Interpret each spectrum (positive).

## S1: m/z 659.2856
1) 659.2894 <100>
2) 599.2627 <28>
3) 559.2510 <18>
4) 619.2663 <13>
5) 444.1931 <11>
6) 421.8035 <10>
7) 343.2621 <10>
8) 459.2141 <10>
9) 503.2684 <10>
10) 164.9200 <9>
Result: Neutral losses: C2H4O2 to 599.2627. It comes off at 7.5 min.

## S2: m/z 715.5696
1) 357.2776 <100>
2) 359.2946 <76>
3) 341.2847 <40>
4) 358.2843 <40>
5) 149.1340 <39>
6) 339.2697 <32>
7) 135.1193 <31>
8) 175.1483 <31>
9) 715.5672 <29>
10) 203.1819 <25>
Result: Ion formula probably C44H76NO6+. The selected precursor is its M+1 isotope peak. It comes off at 8.5 min.

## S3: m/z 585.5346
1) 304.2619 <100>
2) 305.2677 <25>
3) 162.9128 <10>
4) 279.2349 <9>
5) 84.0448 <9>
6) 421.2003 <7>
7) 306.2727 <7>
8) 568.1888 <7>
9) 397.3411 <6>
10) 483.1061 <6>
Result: A weak lead: FA 18:1 amide, C18H35NO, [2M+Na]+. Another ion of the same compound would help confirm this. Confidence 0.56. It comes off at 6.4 min.

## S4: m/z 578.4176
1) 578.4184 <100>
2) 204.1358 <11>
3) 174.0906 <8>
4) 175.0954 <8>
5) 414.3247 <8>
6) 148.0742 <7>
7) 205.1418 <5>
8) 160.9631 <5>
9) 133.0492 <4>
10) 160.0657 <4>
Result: No confident match or formula. It comes off at 7.3 min.

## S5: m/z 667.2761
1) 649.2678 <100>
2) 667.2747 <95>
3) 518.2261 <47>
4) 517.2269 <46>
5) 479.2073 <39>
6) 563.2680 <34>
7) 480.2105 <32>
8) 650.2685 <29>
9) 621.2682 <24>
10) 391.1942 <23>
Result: Neutral losses: CH2O2 to 621.2682. Ion formula probably C37H39N4O8+. Confidence 0.53. It comes off at 6.7 min.

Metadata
Organism: Homo sapiens
Acquired on: maXis
Study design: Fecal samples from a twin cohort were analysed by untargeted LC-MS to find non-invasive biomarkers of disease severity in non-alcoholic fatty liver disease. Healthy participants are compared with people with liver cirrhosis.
Material: feces
Method: reverse phase C18, ESI positive, maXis II
Clinical group: healthy
Extract: methanol-water (1:1)
Study: twin study
MassIVE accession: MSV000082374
